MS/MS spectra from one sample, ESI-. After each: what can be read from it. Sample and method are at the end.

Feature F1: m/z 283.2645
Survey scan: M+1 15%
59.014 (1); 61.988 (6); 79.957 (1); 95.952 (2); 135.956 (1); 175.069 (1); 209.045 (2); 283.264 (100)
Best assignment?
Composition C18H35O2-; not identified further. Observed at 1.0 min. CE 77.

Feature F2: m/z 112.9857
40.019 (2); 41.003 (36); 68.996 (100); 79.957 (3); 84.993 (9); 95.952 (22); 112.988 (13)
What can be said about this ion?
Precursor loses CO2 to 68.996. Low-mass fragments fit 41.003 C2HO-. The spectrum may be mixed. Observed at 1.0 min. CE 77.

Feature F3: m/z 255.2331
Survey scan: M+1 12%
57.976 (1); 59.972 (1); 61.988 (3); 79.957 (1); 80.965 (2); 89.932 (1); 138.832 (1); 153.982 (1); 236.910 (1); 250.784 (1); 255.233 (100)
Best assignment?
Composition C16H31O2-; not identified further. Observed at 1.0 min. CE 77.

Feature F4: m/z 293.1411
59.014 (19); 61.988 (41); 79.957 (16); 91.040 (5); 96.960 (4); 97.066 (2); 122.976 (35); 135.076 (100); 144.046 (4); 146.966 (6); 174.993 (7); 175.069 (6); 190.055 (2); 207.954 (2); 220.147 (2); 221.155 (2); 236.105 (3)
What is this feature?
Low-mass fragments fit 91.040 C3H7O3-, 59.014 C2H3O2-. Observed at 1.0 min. CE 77.

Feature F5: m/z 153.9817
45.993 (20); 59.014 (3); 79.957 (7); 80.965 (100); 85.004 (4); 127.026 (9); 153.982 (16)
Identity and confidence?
[M-H]- of C2H5NO5S, probably 2-nitroethanesulfonic acid, O=[N+]([O-])CCS(=O)(=O)O. Estimated probability 0.80. Observed at 1.1 min. CE 77.
Candidates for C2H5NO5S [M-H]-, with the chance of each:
- 2-nitroethanesulfonic acid, O=[N+]([O-])CCS(=O)(=O)O 0.80
- something else 0.20
Annotated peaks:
- 80.965 HO3S- loss of C2H3NO2
- 153.982 C2H4NO5S- precursor

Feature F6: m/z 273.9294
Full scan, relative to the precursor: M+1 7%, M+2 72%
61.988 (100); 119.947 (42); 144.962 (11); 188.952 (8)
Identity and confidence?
Reads as inorganic or metal-containing ion. Estimated probability 0.80. Observed at 1.1 min. CE 77.

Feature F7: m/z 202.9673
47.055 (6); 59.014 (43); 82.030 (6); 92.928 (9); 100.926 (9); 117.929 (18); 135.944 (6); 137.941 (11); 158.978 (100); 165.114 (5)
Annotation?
Likely formula C8H6Cl2O2 ([M-H]-, ion C8H5Cl2O2-). This scan alone may not settle the call. Estimated probability 0.83. The spectrum may be mixed. Observed at 1.1 min. CE 77.
Candidates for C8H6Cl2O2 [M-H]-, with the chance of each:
- 2-(3,4-dichlorophenyl)acetic acid, O=C(O)Cc1ccc(Cl)c(Cl)c1 0.21
- 2-chloro-6-(chloromethyl)benzoic acid, O=C(O)c1c(Cl)cccc1CCl 0.07
- 2-(2,6-dichlorophenyl)acetic acid, O=C(O)Cc1c(Cl)cccc1Cl 0.04
- something else 0.68
Annotated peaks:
- 59.014 C2H3O2-
- 158.978 C7H5Cl2- loss of CO2

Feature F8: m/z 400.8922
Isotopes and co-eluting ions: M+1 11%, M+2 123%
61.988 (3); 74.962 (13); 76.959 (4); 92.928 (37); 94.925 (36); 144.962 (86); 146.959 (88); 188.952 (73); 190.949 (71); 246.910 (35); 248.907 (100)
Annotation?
Reads as inorganic or metal-containing ion. Estimated probability 0.80. Observed at 1.1 min. CE 77.

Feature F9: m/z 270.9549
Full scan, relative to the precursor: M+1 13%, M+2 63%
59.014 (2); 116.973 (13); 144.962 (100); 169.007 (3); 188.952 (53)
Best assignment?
Reads as inorganic or metal-containing ion. Estimated probability 0.80. Observed at 1.1 min. CE 77.

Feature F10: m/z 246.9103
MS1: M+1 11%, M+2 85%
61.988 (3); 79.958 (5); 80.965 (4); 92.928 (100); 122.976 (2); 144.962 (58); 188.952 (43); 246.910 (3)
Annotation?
Reads as inorganic or metal-containing ion. Estimated probability 0.80. Observed at 1.1 min. CE 77.

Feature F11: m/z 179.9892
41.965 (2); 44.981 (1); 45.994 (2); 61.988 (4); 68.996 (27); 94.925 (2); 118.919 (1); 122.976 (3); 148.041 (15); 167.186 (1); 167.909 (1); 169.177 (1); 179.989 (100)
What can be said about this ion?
Tentative composition C3F6NO-. This scan alone may not settle the call. Estimated probability 0.77. Observed at 1.1 min. CE 77.
Annotated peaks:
- 68.996 CF3-
- 179.989 C3F6NO- precursor

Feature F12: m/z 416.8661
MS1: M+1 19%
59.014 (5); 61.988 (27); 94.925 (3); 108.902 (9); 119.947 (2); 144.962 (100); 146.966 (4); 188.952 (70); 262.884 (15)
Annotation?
Reads as inorganic or metal-containing ion. Estimated probability 0.80. Observed at 1.1 min. CE 77.

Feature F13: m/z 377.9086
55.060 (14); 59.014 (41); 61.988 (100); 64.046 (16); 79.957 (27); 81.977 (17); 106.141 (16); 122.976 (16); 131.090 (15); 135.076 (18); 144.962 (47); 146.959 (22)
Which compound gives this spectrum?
Reads as inorganic or metal-containing ion. Estimated probability 0.80. Observed at 1.1 min. CE 77.

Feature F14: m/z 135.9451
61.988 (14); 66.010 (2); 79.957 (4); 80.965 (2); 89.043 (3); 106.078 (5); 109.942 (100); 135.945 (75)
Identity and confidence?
Reads as inorganic or metal-containing ion. Estimated probability 0.80. Observed at 1.1 min. CE 77.

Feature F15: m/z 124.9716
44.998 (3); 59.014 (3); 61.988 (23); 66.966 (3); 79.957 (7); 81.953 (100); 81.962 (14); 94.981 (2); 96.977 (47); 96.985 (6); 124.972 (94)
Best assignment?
Reads as inorganic or metal-containing ion. Estimated probability 0.80. Observed at 1.1 min. CE 77.

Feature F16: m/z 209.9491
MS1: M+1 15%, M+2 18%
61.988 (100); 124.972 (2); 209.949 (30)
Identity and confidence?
Reads as inorganic or metal-containing ion. This scan alone may not settle the call. Estimated probability 0.78. Observed at 1.1 min. CE 77.

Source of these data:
Organism or sample type: Mus musculus
Mass spectrometer: Thermo orbitrap exploris 240
Time: 2 h
Treatment: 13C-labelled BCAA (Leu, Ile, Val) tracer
Genotype: control (empty vector)
Material: differentiated brown adipocytes
This injection: Cell; chromatography: HILIC; ACQUITY UPLC BEH Amide (100 × 2.1mm, 1.7um)
Dataset: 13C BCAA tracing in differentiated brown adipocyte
